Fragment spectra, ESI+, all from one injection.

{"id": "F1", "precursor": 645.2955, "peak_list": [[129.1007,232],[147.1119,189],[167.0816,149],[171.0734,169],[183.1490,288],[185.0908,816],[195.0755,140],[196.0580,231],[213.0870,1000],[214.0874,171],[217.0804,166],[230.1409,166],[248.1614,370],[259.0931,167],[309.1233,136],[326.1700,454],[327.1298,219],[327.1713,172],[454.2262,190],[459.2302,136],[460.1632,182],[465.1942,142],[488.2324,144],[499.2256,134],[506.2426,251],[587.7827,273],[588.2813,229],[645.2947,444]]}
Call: By mass alone: 147.1119 C6H15N2O2+. Tentative formulas, best first: C28H45N4O13+ (score 0.11, explains 90%). It comes off at 1.5 min.

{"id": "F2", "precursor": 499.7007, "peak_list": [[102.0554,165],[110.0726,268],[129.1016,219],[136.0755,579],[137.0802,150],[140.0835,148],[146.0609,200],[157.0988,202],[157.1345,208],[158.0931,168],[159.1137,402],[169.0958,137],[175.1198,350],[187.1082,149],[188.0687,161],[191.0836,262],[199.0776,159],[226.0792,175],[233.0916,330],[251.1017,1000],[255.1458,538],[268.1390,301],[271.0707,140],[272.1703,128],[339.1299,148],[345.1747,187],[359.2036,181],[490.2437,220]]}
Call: By mass alone: 157.1345 C8H17N2O+, 102.0554 C4H8NO2+. It comes off at 2.6 min.

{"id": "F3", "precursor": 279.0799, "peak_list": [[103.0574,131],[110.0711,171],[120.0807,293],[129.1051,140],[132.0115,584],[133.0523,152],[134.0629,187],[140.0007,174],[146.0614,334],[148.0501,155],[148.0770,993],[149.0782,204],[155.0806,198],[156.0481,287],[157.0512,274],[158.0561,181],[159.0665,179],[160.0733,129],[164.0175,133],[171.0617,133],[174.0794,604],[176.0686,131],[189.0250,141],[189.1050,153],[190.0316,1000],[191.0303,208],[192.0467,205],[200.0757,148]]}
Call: C13H15N2O3S+; most likely C13H14N2O3S as [M+H]+. No structure assigned. It comes off at 1.2 min.

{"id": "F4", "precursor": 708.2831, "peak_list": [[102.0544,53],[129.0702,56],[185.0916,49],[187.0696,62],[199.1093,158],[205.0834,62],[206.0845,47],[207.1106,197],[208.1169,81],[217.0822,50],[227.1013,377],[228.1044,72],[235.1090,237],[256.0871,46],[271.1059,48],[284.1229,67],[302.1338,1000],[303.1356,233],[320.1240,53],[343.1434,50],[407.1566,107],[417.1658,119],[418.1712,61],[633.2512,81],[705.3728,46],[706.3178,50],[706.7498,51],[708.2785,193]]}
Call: By mass alone: 129.0702 C10H9+, 102.0544 C4H8NO2+. It comes off at 2.7 min.

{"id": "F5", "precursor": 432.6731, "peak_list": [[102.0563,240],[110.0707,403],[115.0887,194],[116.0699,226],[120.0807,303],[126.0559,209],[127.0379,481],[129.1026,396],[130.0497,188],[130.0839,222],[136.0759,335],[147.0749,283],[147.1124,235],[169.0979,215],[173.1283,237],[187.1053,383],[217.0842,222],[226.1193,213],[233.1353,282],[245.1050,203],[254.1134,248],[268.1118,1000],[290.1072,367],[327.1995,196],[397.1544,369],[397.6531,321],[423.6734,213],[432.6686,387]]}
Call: By mass alone: 130.0497 C5H8NO3+, 126.0559 C6H8NO2+, 120.0807 C8H10N+, 116.0699 C5H10NO2+. Commonly read as 120.0807 (phenylalanine immonium), though other structures fit. It comes off at 2.8 min.

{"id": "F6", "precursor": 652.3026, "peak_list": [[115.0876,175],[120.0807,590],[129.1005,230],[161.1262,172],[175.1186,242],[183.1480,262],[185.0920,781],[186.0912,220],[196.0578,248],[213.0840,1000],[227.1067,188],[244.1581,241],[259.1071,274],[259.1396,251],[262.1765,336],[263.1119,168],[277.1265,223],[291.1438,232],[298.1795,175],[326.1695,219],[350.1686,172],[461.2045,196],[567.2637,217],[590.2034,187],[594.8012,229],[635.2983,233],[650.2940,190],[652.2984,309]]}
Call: By mass alone: 120.0807 C8H10N+, 115.0876 C5H11N2O+. Commonly read as 120.0807 (phenylalanine immonium), though other structures fit. It comes off at 2.7 min.

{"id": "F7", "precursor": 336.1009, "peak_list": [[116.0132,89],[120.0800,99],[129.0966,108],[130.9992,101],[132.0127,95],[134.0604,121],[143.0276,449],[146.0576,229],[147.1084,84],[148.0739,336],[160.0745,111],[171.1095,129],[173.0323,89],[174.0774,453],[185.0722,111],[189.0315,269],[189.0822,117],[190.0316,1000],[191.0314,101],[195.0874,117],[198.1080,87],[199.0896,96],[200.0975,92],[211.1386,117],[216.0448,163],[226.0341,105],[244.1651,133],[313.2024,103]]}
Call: C15H18N3O4S+; most likely C15H17N3O4S as [M+H]+. No structure assigned. (p = 0.76). It comes off at 1.9 min.
Ranked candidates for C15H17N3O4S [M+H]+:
  0.17 O=C(O)CNC(=O)C1CSC(Cc2c[nH]c3ccc(O)cc23)N1 (in silico)
  0.83 other
Peak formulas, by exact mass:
  120.0800: C8H10N+
  134.0604: C8H8NO+
  143.0276: C5H7N2OS+
  160.0745: C10H10NO+
  174.0774: C10H10N2O+•
  189.0315: C6H9N2O3S+
  190.0316: C10H8NOS+
  191.0314: C8H5N3O3+•
  195.0874: C10H13NO3+•
  199.0896: C9H15N2OS+

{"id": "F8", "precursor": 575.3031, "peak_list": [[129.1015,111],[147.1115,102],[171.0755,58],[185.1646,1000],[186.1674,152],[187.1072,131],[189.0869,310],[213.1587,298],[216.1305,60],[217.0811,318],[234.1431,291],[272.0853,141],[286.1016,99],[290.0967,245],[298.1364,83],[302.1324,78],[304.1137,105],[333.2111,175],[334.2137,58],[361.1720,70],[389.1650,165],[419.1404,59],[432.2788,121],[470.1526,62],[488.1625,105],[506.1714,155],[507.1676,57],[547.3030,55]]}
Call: By mass alone: 147.1115 C6H15N2O2+. It comes off at 2.7 min.

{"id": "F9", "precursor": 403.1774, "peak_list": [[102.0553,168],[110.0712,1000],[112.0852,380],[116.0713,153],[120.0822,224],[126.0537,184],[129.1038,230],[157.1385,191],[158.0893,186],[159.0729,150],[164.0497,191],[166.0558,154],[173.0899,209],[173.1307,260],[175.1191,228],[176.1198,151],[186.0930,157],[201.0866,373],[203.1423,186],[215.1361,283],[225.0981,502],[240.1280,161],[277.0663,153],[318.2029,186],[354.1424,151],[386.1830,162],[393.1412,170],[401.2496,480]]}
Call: By mass alone: 116.0713 C5H10NO2+, 102.0553 C4H8NO2+. It comes off at 1.2 min.

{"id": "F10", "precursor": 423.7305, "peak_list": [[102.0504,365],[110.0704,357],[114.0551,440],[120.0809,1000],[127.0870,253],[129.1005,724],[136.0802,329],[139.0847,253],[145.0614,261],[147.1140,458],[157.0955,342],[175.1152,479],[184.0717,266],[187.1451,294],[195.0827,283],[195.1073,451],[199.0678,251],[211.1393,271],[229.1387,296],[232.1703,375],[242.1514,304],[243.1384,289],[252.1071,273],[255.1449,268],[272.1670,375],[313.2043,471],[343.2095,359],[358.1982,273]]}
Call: By mass alone: 127.0870 C6H11N2O+, 120.0809 C8H10N+, 114.0551 C5H8NO2+. Commonly read as 120.0809 (phenylalanine immonium), though other structures fit. It comes off at 1.2 min.

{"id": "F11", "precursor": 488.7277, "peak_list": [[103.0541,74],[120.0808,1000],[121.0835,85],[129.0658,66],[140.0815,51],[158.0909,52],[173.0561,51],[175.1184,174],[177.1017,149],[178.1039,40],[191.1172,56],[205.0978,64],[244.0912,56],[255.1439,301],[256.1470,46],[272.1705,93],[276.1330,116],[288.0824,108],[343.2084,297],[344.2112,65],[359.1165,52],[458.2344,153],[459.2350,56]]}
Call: By mass alone: 120.0808 C8H10N+, 103.0541 C8H7+. Commonly read as 120.0808 (phenylalanine immonium), though other structures fit. It comes off at 2.5 min.

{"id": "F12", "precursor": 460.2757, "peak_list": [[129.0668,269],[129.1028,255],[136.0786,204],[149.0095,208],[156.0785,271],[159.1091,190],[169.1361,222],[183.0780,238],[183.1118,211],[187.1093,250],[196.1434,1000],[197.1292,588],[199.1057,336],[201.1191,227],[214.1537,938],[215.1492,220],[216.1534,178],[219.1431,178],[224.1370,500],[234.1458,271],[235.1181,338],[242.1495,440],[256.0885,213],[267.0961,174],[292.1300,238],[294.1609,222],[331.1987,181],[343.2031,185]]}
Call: C20H38N5O7+; most likely C20H37N5O7 as [M+H]+. No structure assigned. This scan alone may not settle the call. (p = 0.92). It comes off at 1.9 min.
Peak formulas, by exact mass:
  129.0668: C5H9N2O2+
  183.0780: C11H9N3+•
  183.1118: C9H15N2O2+
  187.1093: C11H13N3+•
  196.1434: C10H18N3O+
  197.1292: C10H17N2O2+
  199.1057: C7H13N5O2+•
  214.1537: C10H20N3O2+
  215.1492: C9H19N4O2+
  219.1431: C8H19N4O3+
  242.1495: C11H20N3O3+
  256.0885: C5H14N5O7+

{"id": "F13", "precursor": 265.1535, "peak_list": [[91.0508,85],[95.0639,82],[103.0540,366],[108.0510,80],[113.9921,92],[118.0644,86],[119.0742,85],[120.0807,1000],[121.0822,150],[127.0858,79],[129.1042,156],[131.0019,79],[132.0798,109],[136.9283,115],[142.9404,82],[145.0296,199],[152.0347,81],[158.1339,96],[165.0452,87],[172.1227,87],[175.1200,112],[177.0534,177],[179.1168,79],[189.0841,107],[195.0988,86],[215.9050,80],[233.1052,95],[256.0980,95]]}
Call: C14H21N2O3+; most likely C14H20N2O3 as [M+H]+. No structure assigned. (p = 0.80). It comes off at 1.6 min.
Peak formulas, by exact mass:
  91.0508: C2H7N2O2+
  103.0540: C8H7+
  118.0644: C8H8N+
  120.0807: C8H10N+
  127.0858: C6H11N2O+
  132.0798: C9H10N+
  152.0347: C7H6NO3+
  177.0534: C10H9O3+ (C4H12N2 lost)
  179.1168: C10H15N2O+ (C4H6O2 lost)

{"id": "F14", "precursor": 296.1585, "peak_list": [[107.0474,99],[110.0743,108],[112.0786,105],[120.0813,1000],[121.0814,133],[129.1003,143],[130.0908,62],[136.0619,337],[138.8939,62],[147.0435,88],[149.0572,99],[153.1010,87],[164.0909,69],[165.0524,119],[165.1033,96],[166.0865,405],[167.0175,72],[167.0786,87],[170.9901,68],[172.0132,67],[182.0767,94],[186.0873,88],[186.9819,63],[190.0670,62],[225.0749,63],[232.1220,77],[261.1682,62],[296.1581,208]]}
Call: Unassigned. It comes off at 1.1 min.

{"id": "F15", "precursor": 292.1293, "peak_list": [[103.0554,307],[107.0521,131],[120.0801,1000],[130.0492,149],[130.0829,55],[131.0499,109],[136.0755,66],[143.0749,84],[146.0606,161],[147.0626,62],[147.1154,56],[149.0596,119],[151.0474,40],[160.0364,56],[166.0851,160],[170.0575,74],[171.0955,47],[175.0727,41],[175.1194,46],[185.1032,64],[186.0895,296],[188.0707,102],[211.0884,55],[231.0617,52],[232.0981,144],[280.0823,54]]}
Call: C14H18N3O4+; most likely C14H17N3O4 as [M+H]+. No structure assigned. This scan alone may not settle the call. (p = 0.70). It comes off at 1.5 min.
Ranked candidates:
  0.15 NC(CO)C(=O)NC(Cc1c[nH]c2ccccc12)C(=O)O as [M+H]+
  0.04 2-(ethenoxycarbonylamino)-3-(1H-indol-3-yl)propanoic acid, C=COC(=O)NC(Cc1c[nH]c2ccccc12)C(=O)O as [M+NH4]+
  0.81 other
Peak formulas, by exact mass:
  120.0801: C8H10N+
  130.0492: C5H8NO3+
  131.0499: C9H7O+
  136.0755: C8H10NO+
  146.0606: C9H8NO+
  147.1154: C11H15+
  149.0596: C9H9O2+
  166.0851: C9H12NO2+
  188.0707: C11H10NO2+
  232.0981: C13H14NO3+ (CH4N2O lost)

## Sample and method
Species: Mus musculus
Mass spectrometer: maXis
Preparation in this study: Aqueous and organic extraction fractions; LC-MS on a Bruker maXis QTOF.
Sample: extract: aqueous
Project: Mouse dataset
Keywords: Mouse
